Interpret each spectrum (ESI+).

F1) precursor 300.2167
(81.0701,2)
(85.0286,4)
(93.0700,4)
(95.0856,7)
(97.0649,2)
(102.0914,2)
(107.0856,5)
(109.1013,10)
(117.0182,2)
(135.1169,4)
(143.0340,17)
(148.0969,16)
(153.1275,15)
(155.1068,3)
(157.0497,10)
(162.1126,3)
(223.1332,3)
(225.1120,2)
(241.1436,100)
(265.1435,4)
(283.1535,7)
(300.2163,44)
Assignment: Likely formula C16H30NO4 ([M]+, ion C16H30NO4+). Estimated probability 0.76. Retention time: 392 s.
Assigned peaks: m/z 300.2163 precursor | m/z 241.1436 C13H21O4+ loss of C3H9N | m/z 157.0497 C7H9O4+ | m/z 153.1275 C10H17O+ | m/z 148.0969 C6H14NO3+ | m/z 143.0340 C6H7O4+ | m/z 135.1169 C10H15+ | m/z 109.1013 C8H13+ | m/z 107.0856 C8H11+ | m/z 95.0856 C7H11+ | m/z 93.0700 C7H9+

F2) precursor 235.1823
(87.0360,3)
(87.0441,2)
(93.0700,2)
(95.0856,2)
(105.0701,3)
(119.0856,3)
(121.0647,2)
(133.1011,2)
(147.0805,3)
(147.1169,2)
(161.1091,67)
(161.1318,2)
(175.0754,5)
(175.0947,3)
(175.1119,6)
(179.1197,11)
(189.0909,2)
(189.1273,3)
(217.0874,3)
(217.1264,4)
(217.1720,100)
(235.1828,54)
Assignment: Likely formula C12H27O2P ([M+H]+, ion C12H28O2P+). Estimated probability 0.81. Retention time: 393 s.
Assigned peaks: m/z 235.1828 precursor | m/z 179.1197 C8H20O2P+ loss of C4H8

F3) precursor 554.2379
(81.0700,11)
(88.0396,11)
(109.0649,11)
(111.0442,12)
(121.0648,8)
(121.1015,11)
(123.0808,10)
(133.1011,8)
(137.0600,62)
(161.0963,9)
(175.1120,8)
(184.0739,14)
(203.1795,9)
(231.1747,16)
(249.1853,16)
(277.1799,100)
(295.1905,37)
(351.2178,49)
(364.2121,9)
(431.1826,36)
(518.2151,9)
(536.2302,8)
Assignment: Low-mass fragments fit 137.0600 C8H9O2+, 133.1011 C10H13+, 123.0808 C8H11O+, 121.1015 C9H13+, 121.0648 C8H9O+, 111.0442 C6H7O2+, 109.0649 C7H9O+, 88.0396 C3H6NO2+, 81.0700 C6H9+. Formula candidates: C23H41NO12P+ (97% of fragment height). Retention time: 393 s.

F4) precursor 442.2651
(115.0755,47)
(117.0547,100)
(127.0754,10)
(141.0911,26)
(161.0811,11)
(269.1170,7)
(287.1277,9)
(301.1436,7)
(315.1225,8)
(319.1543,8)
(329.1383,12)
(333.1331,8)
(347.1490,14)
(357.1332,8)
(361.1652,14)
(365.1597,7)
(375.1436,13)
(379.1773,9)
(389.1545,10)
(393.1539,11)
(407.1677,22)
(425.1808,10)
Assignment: Likely formula C19H36O10 ([M+NH4]+, ion C19H40NO10+). Likely class: Carboxylic acids and derivatives. Estimated probability 0.90. Retention time: 394 s.
Assigned peaks: m/z 161.0811 C7H13O4+ | m/z 141.0911 C8H13O2+ | m/z 127.0754 C7H11O2+ | m/z 117.0547 C5H9O3+ | m/z 115.0755 C6H11O2+

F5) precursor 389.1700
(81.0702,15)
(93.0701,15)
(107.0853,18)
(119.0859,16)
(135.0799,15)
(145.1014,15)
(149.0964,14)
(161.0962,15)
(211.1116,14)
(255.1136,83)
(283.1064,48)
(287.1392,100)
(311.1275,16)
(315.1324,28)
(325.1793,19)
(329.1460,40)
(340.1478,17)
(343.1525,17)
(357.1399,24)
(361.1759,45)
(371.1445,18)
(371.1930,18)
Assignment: Tentative composition C20H25N2O6+. Estimated probability 0.55. Retention time: 394 s.
Candidates for C20H24N2O6 [M+H]+, with the chance of each: 0.09 COC(=O)CCc1c(-c2[nH]c(C=O)c(C)c2CCC(=O)OC)[nH]c(C=O)c1C | 0.09 COC(=O)CCc1c(C=O)[nH]c(-c2[nH]c(C=O)c(CCC(=O)OC)c2C)c1C | 0.82 not listed
Assigned peaks: m/z 361.1759 C19H25N2O5+ loss of CO | m/z 311.1275 C19H19O4+ loss of CH6N2O2 | m/z 287.1392 C16H19N2O3+ | m/z 255.1136 C15H15N2O2+ | m/z 211.1116 C15H15O+ | m/z 161.0962 C11H13O+ | m/z 149.0964 C10H13O+ | m/z 145.1014 C11H13+ | m/z 135.0799 C9H11O+ | m/z 119.0859 C9H11+ | m/z 107.0853 C8H11+ | m/z 93.0701 C7H9+ | m/z 81.0702 C6H9+

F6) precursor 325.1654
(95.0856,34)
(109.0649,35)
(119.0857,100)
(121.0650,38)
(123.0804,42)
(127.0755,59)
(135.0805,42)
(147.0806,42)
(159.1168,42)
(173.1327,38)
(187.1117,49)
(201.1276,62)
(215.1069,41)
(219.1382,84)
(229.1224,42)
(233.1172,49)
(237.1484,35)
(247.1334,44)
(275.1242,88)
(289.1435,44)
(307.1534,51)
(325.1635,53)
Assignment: Likely formula C17H24O6 ([M+H]+, ion C17H25O6+). Estimated probability 0.81. Retention time: 398 s.
Assigned peaks: m/z 325.1635 precursor | m/z 307.1534 C17H23O5+ loss of H2O | m/z 289.1435 C17H21O4+ loss of 2 H2O | m/z 247.1334 C15H19O3+ loss of C2H6O3 | m/z 237.1484 C14H21O3+ loss of C3H4O3 | m/z 233.1172 C14H17O3+ loss of C3H8O3 | m/z 229.1224 C15H17O2+ loss of C2H8O4 | m/z 219.1382 C14H19O2+ | m/z 215.1069 C14H15O2+ | m/z 201.1276 C14H17O+ | m/z 187.1117 C13H15O+ | m/z 173.1327 C13H17+ | m/z 159.1168 C12H15+ | m/z 147.0806 C10H11O+ | m/z 135.0805 C9H11O+ | m/z 127.0755 C7H11O2+ | m/z 123.0804 C8H11O+ | m/z 121.0650 C8H9O+ | m/z 119.0857 C9H11+ | m/z 109.0649 C7H9O+ | m/z 95.0856 C7H11+

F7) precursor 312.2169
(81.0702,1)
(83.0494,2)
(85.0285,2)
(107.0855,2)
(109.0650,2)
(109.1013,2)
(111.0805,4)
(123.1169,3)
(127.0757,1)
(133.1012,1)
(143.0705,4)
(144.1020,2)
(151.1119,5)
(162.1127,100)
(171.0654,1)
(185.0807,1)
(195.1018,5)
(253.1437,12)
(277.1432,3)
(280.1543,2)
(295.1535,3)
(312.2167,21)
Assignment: Tentative composition C17H30NO4+. Likely class: Fatty Acyls. Estimated probability 0.81. Retention time: 400 s.
Assigned peaks: m/z 312.2167 precursor | m/z 253.1437 C14H21O4+ loss of C3H9N | m/z 195.1018 C11H15O3+ | m/z 162.1127 C7H16NO3+ | m/z 151.1119 C10H15O+ | m/z 111.0805 C7H11O+

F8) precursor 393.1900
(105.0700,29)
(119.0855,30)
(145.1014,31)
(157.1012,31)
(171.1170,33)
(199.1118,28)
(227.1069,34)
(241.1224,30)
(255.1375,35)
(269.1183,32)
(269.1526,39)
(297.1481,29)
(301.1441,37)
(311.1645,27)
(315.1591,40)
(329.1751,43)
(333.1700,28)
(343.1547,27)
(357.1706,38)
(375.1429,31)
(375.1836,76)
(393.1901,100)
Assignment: Likely formula C21H28O7 ([M+H]+, ion C21H29O7+). Estimated probability 0.73. Retention time: 400 s.
Assigned peaks: m/z 393.1901 precursor | m/z 357.1706 C21H25O5+ loss of 2 H2O | m/z 343.1547 C20H23O5+ loss of CH6O2 | m/z 333.1700 C19H25O5+ loss of C2H4O2 | m/z 329.1751 C20H25O4+ loss of CH2O2 + H2O | m/z 315.1591 C19H23O4+ loss of C2H6O3 | m/z 311.1645 C20H23O3+ loss of CH6O4 | m/z 301.1441 C18H21O4+ loss of C3H8O3 | m/z 297.1481 C19H21O3+ loss of C2H8O4 | m/z 255.1375 C17H19O2+ | m/z 241.1224 C16H17O2+ | m/z 227.1069 C15H15O2+ | m/z 199.1118 C14H15O+ | m/z 171.1170 C13H15+ | m/z 157.1012 C12H13+ | m/z 145.1014 C11H13+ | m/z 119.0855 C9H11+ | m/z 105.0700 C8H9+

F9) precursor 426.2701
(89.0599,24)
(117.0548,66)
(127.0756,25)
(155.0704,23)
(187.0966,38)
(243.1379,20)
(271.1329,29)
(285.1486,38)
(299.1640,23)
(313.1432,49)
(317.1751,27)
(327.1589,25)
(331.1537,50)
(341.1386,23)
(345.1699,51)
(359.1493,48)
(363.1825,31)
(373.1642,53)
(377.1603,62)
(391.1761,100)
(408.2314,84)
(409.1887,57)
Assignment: Low-mass fragments fit 155.0704 C8H11O3+, 127.0756 C7H11O2+, 117.0548 C5H9O3+, 89.0599 C4H9O2+. Retention time: 403 s.

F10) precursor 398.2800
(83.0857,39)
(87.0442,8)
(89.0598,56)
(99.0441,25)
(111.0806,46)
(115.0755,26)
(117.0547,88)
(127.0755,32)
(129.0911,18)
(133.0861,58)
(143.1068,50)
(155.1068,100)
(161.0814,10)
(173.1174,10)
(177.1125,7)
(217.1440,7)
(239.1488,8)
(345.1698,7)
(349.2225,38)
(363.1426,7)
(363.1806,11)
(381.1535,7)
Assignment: Low-mass fragments fit 173.1174 C9H17O3+, 161.0814 C7H13O4+, 155.1068 C9H15O2+, 143.1068 C8H15O2+, 133.0861 C6H13O3+, 129.0911 C7H13O2+, 127.0755 C7H11O2+, 117.0547 C5H9O3+, 115.0755 C6H11O2+, 111.0806 C7H11O+, 99.0441 C5H7O2+, 89.0598 C4H9O2+, 87.0442 C4H7O2+, 83.0857 C6H11+. Retention time: 404 s.

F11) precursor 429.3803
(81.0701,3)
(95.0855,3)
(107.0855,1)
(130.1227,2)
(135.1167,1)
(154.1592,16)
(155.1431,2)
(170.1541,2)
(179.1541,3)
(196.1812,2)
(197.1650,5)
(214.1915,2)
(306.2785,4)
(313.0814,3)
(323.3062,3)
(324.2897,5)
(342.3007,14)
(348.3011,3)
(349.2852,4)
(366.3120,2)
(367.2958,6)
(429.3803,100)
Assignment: Low-mass fragments fit 170.1541 C10H20NO+, 155.1431 C10H19O+, 154.1592 C10H20N+, 135.1167 C10H15+, 130.1227 C7H16NO+, 107.0855 C8H11+, 95.0855 C7H11+, 81.0701 C6H9+. Formula candidates: C23H49N4O3+ (84% of fragment height). Retention time: 405 s.

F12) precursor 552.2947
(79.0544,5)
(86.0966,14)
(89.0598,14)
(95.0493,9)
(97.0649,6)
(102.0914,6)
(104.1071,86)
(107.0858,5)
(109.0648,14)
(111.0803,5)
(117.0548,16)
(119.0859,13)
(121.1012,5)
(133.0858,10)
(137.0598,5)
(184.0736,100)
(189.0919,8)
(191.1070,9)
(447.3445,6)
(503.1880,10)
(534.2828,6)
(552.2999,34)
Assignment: Formula candidates: C25H47NO10P+ (92% of fragment height). If right, neutral C25H46NO10P, [M+H]+. If C25H47NO10P+: fragments: 534.2828 C25H45NO9P+, 191.1070 C12H15O2+, 189.0919 C12H13O2+, 184.0736 C5H15NO4P+, 137.0598 C8H9O2+, 133.0858 C6H13O3+, 121.1012 C9H13+, 119.0859 C9H11+, 117.0548 C5H9O3+, 111.0803 C7H11O+, 109.0648 C7H9O+, 107.0858 C8H11+, 104.1071 C5H14NO+, 102.0914 C5H12NO+, 97.0649 C6H9O+, 95.0493 C6H7O+, 89.0598 C4H9O2+, 86.0966 C5H12N+, 79.0544 C6H7+. Retention time: 407 s.

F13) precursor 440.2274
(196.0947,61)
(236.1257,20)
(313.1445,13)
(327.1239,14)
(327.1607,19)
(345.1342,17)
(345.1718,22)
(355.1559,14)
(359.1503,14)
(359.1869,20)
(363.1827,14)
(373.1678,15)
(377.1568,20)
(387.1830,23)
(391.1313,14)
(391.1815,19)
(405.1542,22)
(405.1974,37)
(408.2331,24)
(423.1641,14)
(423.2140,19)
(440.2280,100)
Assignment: Tentative composition C20H35NNaO8+. Another ion of the same compound would help confirm this. Retention time: 407 s.

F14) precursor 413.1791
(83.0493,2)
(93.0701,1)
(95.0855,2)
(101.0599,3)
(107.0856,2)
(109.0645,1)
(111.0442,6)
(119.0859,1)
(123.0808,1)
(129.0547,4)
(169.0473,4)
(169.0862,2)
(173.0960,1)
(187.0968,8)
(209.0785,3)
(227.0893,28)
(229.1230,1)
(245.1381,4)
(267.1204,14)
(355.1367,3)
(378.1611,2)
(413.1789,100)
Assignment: Likely formula C18H30O9 ([M+Na]+, ion C18H30NaO9+). Estimated probability 0.89. Retention time: 408 s.
Assigned peaks: m/z 413.1789 precursor | m/z 355.1367 C15H24NaO8+ loss of C3H6O | m/z 267.1204 C12H20NaO5+ | m/z 245.1381 C12H21O5+ | m/z 229.1230 C15H17O2+ | m/z 227.0893 C9H16NaO5+ | m/z 209.0785 C9H14NaO4+ | m/z 187.0968 C9H15O4+ | m/z 173.0960 C12H13O+ | m/z 169.0862 C9H13O3+ | m/z 169.0473 C6H10NaO4+ | m/z 129.0547 C6H9O3+ | m/z 123.0808 C8H11O+ | m/z 119.0859 C9H11+ | m/z 111.0442 C6H7O2+ | m/z 109.0645 C7H9O+ | m/z 107.0856 C8H11+ | m/z 101.0599 C5H9O2+ | m/z 95.0855 C7H11+ | m/z 93.0701 C7H9+ | m/z 83.0493 C5H7O+

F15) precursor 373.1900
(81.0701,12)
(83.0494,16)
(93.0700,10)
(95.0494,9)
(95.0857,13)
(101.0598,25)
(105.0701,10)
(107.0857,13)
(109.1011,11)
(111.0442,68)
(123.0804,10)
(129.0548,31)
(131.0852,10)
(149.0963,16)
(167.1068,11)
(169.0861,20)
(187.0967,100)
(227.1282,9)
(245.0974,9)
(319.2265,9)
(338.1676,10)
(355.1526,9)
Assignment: The ion at 187.0967 would be the monomer if this is a proton-bound dimer. Low-mass fragments fit 169.0861 C9H13O3+, 167.1068 C10H15O2+, 149.0963 C10H13O+, 131.0852 C10H11+, 129.0548 C6H9O3+, 123.0804 C8H11O+, 111.0442 C6H7O2+, 109.1011 C8H13+, 107.0857 C8H11+, 105.0701 C8H9+, 101.0598 C5H9O2+, 95.0857 C7H11+, 95.0494 C6H7O+, 93.0700 C7H9+, 83.0494 C5H7O+, 81.0701 C6H9+. Retention time: 409 s.

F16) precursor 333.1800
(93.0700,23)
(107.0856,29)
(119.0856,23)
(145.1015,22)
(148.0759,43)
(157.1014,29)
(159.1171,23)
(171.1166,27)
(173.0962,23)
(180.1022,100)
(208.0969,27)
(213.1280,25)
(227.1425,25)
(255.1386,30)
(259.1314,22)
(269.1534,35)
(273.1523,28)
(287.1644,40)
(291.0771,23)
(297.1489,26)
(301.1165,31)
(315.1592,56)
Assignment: Low-mass fragments fit 171.1166 C13H15+, 159.1171 C12H15+, 157.1014 C12H13+, 145.1015 C11H13+, 119.0856 C9H11+, 107.0856 C8H11+, 93.0700 C7H9+. Retention time: 409 s.

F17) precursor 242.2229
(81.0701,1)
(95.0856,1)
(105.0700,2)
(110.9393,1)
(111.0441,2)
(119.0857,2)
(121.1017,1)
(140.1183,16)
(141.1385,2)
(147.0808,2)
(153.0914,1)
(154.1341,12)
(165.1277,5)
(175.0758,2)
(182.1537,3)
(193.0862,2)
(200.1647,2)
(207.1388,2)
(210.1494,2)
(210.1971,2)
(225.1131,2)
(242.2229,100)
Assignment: Tentative composition C13H28N3O+. Another ion of the same compound would help confirm this. Estimated probability 0.81. Retention time: 410 s.
Assigned peaks: m/z 242.2229 precursor | m/z 210.1971 C12H24N3+ loss of CH4O | m/z 182.1537 C11H20NO+ loss of C2H8N2 | m/z 154.1341 C8H16N3+ loss of C5H12O | m/z 141.1385 C8H17N2+ | m/z 140.1183 C7H14N3+ | m/z 121.1017 C9H13+ | m/z 119.0857 C9H11+ | m/z 105.0700 C8H9+ | m/z 95.0856 C7H11+ | m/z 81.0701 C6H9+

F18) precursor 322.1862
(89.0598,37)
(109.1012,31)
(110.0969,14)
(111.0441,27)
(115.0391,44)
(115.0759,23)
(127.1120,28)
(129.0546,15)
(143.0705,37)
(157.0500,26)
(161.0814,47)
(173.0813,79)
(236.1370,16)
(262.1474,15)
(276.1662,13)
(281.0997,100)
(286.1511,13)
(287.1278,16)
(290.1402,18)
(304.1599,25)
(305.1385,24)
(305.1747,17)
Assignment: Likely formula C14H24O7 ([M+NH4]+, ion C14H28NO7+). This scan alone may not settle the call. Estimated probability 0.83. Retention time: 410 s.
Assigned peaks: m/z 173.0813 C8H13O4+ | m/z 161.0814 C7H13O4+ | m/z 157.0500 C7H9O4+ | m/z 143.0705 C7H11O3+ | m/z 129.0546 C6H9O3+ | m/z 127.1120 C8H15O+ | m/z 115.0759 C6H11O2+ | m/z 115.0391 C5H7O3+ | m/z 111.0441 C6H7O2+ | m/z 109.1012 C8H13+ | m/z 89.0598 C4H9O2+

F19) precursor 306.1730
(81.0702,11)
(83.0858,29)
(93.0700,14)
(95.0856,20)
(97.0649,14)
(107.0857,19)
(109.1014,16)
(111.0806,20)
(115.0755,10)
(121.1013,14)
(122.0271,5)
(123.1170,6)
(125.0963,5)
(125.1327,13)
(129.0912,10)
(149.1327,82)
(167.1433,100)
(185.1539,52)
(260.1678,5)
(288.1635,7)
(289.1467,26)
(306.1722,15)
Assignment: Tentative composition C14H28NO4S+. Estimated probability 0.51. Retention time: 411 s.
Assigned peaks: m/z 306.1722 precursor | m/z 289.1467 C14H25O4S+ loss of NH3 | m/z 288.1635 C14H26NO3S+ loss of H2O | m/z 260.1678 C13H26NO2S+ loss of CH2O2 | m/z 185.1539 C11H21O2+ | m/z 167.1433 C11H19O+ | m/z 149.1327 C11H17+ | m/z 129.0912 C7H13O2+ | m/z 125.1327 C9H17+ | m/z 125.0963 C8H13O+ | m/z 123.1170 C9H15+ | m/z 122.0271 C3H8NO2S+ | m/z 121.1013 C9H13+ | m/z 115.0755 C6H11O2+ | m/z 111.0806 C7H11O+ | m/z 109.1014 C8H13+ | m/z 107.0857 C8H11+ | m/z 97.0649 C6H9O+ | m/z 95.0856 C7H11+ | m/z 93.0700 C7H9+ | m/z 83.0858 C6H11+ | m/z 81.0702 C6H9+

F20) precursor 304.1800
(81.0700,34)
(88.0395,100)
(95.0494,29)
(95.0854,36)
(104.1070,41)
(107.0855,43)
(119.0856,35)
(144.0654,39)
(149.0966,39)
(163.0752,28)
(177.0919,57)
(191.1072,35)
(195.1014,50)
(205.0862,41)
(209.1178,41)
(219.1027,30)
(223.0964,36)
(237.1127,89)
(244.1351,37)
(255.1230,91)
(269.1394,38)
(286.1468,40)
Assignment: Low-mass fragments fit 119.0856 C9H11+, 107.0855 C8H11+, 104.1070 C5H14NO+, 95.0854 C7H11+, 95.0494 C6H7O+, 88.0395 C3H6NO2+, 81.0700 C6H9+. Retention time: 413 s.

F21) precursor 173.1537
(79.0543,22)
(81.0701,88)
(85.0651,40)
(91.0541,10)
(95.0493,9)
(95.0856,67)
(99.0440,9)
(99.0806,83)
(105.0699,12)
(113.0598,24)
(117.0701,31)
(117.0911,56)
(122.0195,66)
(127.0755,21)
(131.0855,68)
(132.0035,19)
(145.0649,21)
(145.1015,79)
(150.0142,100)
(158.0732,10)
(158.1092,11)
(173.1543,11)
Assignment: Likely formula C10H20O2 ([M+H]+, ion C10H21O2+). Retention time: 415 s.

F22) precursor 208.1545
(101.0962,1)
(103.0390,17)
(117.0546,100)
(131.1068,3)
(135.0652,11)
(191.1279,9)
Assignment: Likely formula C9H18O4 ([M+NH4]+, ion C9H22NO4+). Some main peaks are unassigned, so the spectrum may be mixed. Retention time: 415 s.

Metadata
Source given for the study: environmental samples
Instrument: Q Exactive
Study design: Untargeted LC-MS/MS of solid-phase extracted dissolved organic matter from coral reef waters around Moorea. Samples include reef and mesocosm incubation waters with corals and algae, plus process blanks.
Setting: coral reef, Moorea
Extract: solid-phase extraction (PPL)
Material: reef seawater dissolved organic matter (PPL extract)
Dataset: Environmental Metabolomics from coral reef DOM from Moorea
